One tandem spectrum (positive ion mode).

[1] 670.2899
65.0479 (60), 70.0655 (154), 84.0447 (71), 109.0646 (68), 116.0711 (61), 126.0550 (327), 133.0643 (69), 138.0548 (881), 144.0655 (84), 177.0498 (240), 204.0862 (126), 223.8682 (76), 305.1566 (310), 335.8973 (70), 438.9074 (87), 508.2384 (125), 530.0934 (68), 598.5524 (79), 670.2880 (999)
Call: Neutral losses: C6H10O5 to 508.2384. Low-mass fragments fit 138.0548 C7H8NO2+, 126.0550 C6H8NO2+, 70.0655 C4H8N+. Elutes at 1.8 min.

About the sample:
Sample origin: Homo sapiens
Mass spectrometer: Q Exactive
Study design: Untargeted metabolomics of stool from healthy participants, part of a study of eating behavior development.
Material: stool
Clinical group: healthy
Extract: ethanol-water (9:1)
Method: C18 RP-UHPLC, Q Exactive, positive mode
Title: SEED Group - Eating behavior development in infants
